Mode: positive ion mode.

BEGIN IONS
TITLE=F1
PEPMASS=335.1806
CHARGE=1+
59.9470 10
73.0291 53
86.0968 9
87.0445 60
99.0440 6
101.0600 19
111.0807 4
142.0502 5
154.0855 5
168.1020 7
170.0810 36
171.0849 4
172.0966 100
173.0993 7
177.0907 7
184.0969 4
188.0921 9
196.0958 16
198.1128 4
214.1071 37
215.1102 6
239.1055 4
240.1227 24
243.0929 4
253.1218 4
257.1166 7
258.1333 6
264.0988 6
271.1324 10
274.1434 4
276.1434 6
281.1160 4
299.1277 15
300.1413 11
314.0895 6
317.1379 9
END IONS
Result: Ion formula probably C14H27N2O7+. Another ion of the same compound would help confirm this. Retention 166 s.
Peaks: 73.0291 C3H5O2+ | 86.0968 C5H12N+ | 87.0445 C4H7O2+ | 99.0440 C5H7O2+ | 101.0600 C5H9O2+ | 111.0807 C7H11O+ | 142.0502 C6H8NO3+ | 168.1020 C9H14NO2+ | 170.0810 C8H12NO3+ | 172.0966 C8H14NO3+ | 177.0907 C11H13O2+ | 188.0921 C8H14NO4+ | 198.1128 C10H16NO3+ | 214.1071 C10H16NO4+ | 240.1227 C12H18NO4+ (C2H9NO3 lost) | 258.1333 C12H20NO5+ (C2H7NO2 lost)

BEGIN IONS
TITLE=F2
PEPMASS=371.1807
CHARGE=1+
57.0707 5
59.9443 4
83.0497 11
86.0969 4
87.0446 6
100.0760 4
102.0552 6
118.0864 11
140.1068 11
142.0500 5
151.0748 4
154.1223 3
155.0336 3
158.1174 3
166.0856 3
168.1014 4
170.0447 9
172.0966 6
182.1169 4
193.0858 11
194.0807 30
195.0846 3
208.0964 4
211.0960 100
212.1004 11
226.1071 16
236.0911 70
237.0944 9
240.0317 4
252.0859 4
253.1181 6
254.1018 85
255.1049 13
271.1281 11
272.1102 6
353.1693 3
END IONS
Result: Ion formula probably C17H27N2O7+. Retention 166 s.
Peaks: 57.0707 C4H9+ | 83.0497 C5H7O+ | 86.0969 C5H12N+ | 87.0446 C4H7O2+ | 100.0760 C5H10NO+ | 102.0552 C4H8NO2+ | 118.0864 C5H12NO2+ | 140.1068 C8H14NO+ | 142.0500 C6H8NO3+ | 151.0748 C9H11O2+ | 168.1014 C9H14NO2+ | 170.0447 C7H8NO4+ | 172.0966 C8H14NO3+ | 193.0858 C11H13O3+ | 194.0807 C10H12NO3+ | 208.0964 C11H14NO3+ | 211.0960 C11H15O4+ | 226.1071 C11H16NO4+ | 253.1181 C12H17N2O4+ | 254.1018 C12H16NO5+

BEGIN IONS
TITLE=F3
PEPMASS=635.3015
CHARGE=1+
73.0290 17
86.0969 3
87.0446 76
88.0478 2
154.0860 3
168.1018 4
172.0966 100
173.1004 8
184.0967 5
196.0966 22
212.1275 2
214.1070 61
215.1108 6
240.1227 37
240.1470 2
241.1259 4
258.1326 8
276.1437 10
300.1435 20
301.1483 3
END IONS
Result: Fragments with one fitting formula: 87.0446 C4H7O2+, 73.0290 C3H5O2+. Formula: undetermined. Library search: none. Retention 164 s.

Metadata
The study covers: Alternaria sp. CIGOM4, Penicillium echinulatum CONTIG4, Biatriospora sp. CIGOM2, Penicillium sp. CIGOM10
MS platform: Q Exactive Plus
Sample metadata: extract: methanol-chloroform 1:1, defatted with hexane; material: fungal solid rice culture extract
Dataset: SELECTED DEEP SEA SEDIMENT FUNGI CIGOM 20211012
Keywords: marine fungi, deep-sea sediments, metabolomics
